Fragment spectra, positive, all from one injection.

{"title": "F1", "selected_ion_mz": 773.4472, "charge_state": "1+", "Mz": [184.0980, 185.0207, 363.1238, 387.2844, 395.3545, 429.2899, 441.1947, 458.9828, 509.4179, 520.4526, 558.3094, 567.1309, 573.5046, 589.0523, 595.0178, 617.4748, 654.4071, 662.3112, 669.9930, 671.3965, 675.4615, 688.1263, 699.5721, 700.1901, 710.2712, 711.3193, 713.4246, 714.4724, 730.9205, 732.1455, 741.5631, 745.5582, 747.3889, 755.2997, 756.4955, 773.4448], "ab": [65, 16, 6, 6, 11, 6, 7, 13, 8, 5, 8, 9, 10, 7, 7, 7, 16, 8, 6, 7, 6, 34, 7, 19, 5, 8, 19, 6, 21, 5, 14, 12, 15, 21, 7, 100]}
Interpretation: Ion formula probably C41H66NaO12+. A better scan would help confirm this. Much of the strong signal is not assigned to this ion. It comes off at 2129 s.

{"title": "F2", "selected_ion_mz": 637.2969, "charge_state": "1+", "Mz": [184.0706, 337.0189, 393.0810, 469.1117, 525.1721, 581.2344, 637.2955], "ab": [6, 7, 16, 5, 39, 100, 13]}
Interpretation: Losses from the precursor: C4H8 to 581.2344. Tentative formulas, best first: C34H46NaO10+, score 0.14. It comes off at 2133 s.

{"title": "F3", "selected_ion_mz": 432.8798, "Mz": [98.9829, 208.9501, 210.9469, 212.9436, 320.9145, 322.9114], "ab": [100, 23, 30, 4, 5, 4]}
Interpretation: Reads as inorganic or metal-containing ion. Confidence 0.80. It comes off at 2155 s.

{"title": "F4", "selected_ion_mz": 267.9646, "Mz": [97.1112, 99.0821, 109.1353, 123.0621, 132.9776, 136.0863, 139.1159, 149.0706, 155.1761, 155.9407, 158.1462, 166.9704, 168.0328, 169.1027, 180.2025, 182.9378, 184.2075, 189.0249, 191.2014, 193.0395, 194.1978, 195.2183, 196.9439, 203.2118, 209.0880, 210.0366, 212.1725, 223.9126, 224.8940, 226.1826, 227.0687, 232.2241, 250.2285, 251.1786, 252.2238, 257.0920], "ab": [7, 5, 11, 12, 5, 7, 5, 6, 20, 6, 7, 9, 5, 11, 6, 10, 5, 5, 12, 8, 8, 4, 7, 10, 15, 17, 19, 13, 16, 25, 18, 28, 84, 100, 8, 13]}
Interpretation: Reads as inorganic or metal-containing ion. A better scan would help confirm this. Confidence 0.78. It comes off at 2182 s.

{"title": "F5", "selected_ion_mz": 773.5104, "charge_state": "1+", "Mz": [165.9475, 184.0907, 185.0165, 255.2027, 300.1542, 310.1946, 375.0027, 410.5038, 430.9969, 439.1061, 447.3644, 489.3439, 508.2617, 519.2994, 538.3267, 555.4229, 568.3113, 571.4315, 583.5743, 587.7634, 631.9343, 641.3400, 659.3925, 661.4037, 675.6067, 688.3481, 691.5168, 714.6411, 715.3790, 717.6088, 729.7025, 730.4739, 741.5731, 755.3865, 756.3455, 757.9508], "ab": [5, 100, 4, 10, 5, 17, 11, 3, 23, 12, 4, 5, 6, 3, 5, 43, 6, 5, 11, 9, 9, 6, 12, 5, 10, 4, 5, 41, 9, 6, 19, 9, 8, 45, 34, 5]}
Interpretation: Ion formula probably C40H74N2O10P+. A better scan would help confirm this. Much of the strong signal is not assigned to this ion. It comes off at 2199 s.

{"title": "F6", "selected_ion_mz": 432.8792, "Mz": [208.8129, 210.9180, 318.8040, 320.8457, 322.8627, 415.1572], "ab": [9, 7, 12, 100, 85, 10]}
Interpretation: Reads as inorganic or metal-containing ion. A better scan would help confirm this. Confidence 0.76. It comes off at 2237 s.

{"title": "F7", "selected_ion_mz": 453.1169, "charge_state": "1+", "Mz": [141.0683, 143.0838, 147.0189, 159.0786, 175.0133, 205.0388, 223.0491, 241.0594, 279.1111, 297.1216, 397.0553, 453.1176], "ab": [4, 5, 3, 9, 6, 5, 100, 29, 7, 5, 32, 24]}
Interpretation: Ion formula probably C22H22NaO9+. A better scan would help confirm this. Much of the strong signal is not assigned to this ion. It comes off at 2276 s.

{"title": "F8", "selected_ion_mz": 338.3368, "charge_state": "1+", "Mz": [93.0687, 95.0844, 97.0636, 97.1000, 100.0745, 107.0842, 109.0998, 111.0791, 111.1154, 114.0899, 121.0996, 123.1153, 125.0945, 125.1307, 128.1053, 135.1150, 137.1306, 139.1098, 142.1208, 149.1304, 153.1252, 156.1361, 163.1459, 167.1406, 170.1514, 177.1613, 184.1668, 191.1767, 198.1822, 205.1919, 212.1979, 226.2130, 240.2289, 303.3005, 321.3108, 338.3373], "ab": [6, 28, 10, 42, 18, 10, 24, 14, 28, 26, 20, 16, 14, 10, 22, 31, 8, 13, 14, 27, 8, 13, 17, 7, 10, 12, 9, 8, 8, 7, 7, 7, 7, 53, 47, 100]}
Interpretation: Losses from the precursor: NH3 to 321.3108, H2O + NH3 to 303.3005. It comes off at 2287 s.

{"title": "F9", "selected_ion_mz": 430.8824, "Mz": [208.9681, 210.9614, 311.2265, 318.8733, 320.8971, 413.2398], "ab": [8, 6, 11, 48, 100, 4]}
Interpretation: Reads as inorganic or metal-containing ion. A better scan would help confirm this. Confidence 0.78. It comes off at 2340 s.

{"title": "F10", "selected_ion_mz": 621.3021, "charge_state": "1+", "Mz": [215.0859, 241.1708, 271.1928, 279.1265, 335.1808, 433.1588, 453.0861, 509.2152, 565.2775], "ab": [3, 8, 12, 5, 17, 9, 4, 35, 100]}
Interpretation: Tentative formulas, best first: C31H45N2O11+, score 0.10. It comes off at 2350 s.

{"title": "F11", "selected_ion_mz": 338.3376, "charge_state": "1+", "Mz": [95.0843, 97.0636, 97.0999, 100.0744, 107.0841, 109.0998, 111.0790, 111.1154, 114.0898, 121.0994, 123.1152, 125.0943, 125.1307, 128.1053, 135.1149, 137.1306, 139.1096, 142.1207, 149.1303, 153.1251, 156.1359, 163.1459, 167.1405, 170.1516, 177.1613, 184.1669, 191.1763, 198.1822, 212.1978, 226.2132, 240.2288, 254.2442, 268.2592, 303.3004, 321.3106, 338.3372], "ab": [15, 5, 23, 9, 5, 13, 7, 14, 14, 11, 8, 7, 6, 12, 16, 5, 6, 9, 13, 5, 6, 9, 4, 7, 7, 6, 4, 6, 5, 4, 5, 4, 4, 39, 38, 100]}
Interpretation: Losses from the precursor: NH3 to 321.3106, H2O + NH3 to 303.3004. It comes off at 2350 s.

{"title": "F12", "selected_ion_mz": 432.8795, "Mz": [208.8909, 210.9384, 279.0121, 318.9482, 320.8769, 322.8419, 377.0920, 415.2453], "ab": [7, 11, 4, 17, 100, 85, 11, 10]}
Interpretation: Reads as inorganic or metal-containing ion. Confidence 0.80. It comes off at 2369 s.

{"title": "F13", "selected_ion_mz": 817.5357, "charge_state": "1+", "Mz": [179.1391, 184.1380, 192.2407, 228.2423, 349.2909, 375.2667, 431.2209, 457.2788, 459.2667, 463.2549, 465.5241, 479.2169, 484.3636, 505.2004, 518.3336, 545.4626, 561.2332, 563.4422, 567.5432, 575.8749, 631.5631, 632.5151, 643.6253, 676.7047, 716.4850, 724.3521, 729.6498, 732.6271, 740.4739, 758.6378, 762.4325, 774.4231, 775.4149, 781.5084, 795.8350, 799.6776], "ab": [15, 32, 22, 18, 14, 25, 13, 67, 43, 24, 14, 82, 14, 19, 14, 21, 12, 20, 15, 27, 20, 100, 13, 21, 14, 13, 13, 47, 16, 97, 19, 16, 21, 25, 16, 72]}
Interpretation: Ion formula probably C42H78N2O11P+. A better scan would help confirm this. It comes off at 2389 s.

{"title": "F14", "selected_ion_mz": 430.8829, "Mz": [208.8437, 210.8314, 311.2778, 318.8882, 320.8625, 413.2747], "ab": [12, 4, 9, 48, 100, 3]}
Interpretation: Reads as inorganic or metal-containing ion. Confidence 0.65. It comes off at 2402 s.

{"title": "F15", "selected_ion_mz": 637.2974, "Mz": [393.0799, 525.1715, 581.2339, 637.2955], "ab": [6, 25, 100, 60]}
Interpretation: Losses from the precursor: C4H8 to 581.2339. Tentative formulas, best first: C34H46NaO10+, score 0.36. It comes off at 2410 s.

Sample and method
Organism or sample type: Homo sapiens
MS platform: LTQ Orbitrap Velos
Preparation in this study: MPLEx chloroform/methanol extraction of cell monolayers; lipid (organic) phase analysed by LC-MS/MS on an LTQ Orbitrap Velos, positive mode, C18 (HSST3) column.
Sample: time: 48 h; strain: Calu-3; treatment: pandemic H1N1 influenza virus (Cal04); material: cultured lung cells, lipid extract; method: lipidomics LC-MS/MS, positive mode, C18 column, LTQ Orbitrap Velos; extract: MPLEx chloroform/methanol, organic phase (lipids)
Title: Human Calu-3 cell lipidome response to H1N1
